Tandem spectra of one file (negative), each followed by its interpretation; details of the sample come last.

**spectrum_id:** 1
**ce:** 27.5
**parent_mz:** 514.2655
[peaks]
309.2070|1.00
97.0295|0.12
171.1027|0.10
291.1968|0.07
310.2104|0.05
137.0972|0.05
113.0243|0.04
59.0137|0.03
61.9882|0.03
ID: Small ions: 171.1027 C9H15O3-, 137.0972 C9H13O-, 97.0295 C5H5O2-.

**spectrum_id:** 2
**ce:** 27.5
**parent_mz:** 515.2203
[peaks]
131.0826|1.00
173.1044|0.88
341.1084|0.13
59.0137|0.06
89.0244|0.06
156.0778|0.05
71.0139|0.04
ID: Candidate ion formulas, none certain: C18H35N4O13-, score 0.53. Under C18H35N4O13-: fragment formulas: 341.1084 C12H21O11-, 173.1044 C6H13N4O2-, 156.0778 C6H10N3O2-, 131.0826 C5H11N2O2-, 89.0244 C3H5O3-, 59.0137 C2H3O2-.

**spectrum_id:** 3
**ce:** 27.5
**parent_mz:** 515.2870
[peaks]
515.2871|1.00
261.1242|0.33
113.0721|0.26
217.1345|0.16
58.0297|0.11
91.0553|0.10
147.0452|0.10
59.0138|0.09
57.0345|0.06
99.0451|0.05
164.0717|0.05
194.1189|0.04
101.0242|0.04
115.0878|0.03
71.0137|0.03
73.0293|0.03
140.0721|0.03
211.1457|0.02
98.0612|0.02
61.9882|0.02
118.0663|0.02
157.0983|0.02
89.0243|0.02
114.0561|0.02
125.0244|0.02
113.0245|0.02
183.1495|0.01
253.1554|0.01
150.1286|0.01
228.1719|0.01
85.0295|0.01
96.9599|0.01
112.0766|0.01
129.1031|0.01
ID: Small ions: 157.0983 C7H13N2O2-, 140.0721 C7H10NO2-, 125.0244 C6H5O3-, 118.0663 C8H8N-, 115.0878 C5H11N2O-, 114.0561 C5H8NO2-, 113.0721 C5H9N2O-, 113.0245 C5H5O3-, 101.0242 C4H5O3-, 99.0451 C5H7O2-, 98.0612 C5H8NO-, 91.0553 C7H7-, 89.0243 C3H5O3-, 73.0293 C3H5O2-, 71.0137 C3H3O2-, 59.0138 C2H3O2-, 58.0297 C2H4NO-, 57.0345 C3H5O-. Candidate ion formulas, none certain: C27H39N4O6-, score 0.08.

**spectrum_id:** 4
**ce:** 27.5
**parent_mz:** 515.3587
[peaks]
515.3589|1.00 "C28H51O8- (precursor)"
75.0087|0.60 "C2H3O3-"
129.0194|0.25 "C5H5O4-"
59.0139|0.09 "C2H3O2-"
71.0139|0.07 "C3H3O2-"
85.0295|0.07 "C4H5O2-"
87.0089|0.07 "C3H3O3-"
99.0088|0.05 "C4H3O3-"
111.0088|0.05 "C5H3O3-"
57.0344|0.04 "C3H5O-"
69.0346|0.04 "C4H5O-"
497.3499|0.04 "C28H49O7- (H2O lost)"
72.9929|0.02
152.9962|0.02
ID: Tentative composition C28H51O8-. Estimated probability 0.90.

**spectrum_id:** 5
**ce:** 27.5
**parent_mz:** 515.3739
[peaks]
515.3739|1.00 "C32H51O5- (precursor)"
139.0401|0.33 "C7H7O3-"
281.2124|0.06 "C17H29O3-"
279.1966|0.04 "C17H27O3-"
95.0503|0.02 "C6H7O-"
97.0660|0.02 "C6H9O-"
113.0245|0.02 "C5H5O3-"
235.1697|0.02 "C15H23O2-"
57.0343|0.01
126.0324|0.01
ID: C32H51O5-; most likely C32H52O5 as [M-H]-. No structure assigned. Estimated probability 0.89.

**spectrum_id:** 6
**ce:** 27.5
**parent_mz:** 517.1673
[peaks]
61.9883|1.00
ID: Candidate ion formulas, none certain: C21H29N2O13-, score 0.75.

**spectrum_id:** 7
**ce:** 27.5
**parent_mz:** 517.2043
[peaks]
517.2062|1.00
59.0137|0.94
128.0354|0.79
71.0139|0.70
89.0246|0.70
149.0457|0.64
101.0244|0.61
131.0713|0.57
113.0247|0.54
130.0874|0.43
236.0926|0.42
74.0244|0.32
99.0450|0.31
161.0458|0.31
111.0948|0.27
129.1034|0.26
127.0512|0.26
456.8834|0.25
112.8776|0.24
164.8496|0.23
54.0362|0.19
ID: Candidate ion formulas, none certain: C22H33N2O12-, score 0.68. Under C22H33N2O12-: fragments: 236.0926 C12H14NO4-, 161.0458 C6H9O5-, 149.0457 C5H9O5-, 131.0713 C6H11O3-, 130.0874 C6H12NO2-, 129.1034 C6H13N2O-, 128.0354 C5H6NO3-, 127.0512 C5H7N2O2-, 113.0247 C5H5O3-, 101.0244 C4H5O3-, 99.0450 C5H7O2-, 89.0246 C3H5O3-, 74.0244 C2H4NO2-, 71.0139 C3H3O2-, 59.0137 C2H3O2-.

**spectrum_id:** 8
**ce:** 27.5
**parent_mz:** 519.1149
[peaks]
161.0244|1.00 "C9H5O3-"
116.9286|0.79
341.0879|0.40 "C15H17O9- (C9H6O4 lost)"
133.0295|0.27 "C8H5O2-"
179.0349|0.25 "C9H7O4-"
135.0452|0.11 "C8H7O2-"
59.0137|0.10 "C2H3O2-"
99.9259|0.06
128.0350|0.06
109.0295|0.05 "C6H5O2-"
117.0193|0.05 "C4H5O4-"
339.0503|0.05 "C18H11O7- (C6H12O6 lost)"
229.0138|0.04
269.0818|0.04 "C16H13O4-"
159.0456|0.04 "C10H7O2-"
89.0245|0.04
75.0087|0.04
73.0295|0.03
71.0139|0.03
203.0348|0.03
ID: C24H23O13-; most likely C24H24O13 as [M-H]-. No structure assigned. Estimated probability 0.74.

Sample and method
Species named by the depositors: Pinellia ternata
MS platform: Q Exactive
Title: Reference metabolome of Pinellia ternata, several tissues, redundant spectra removed
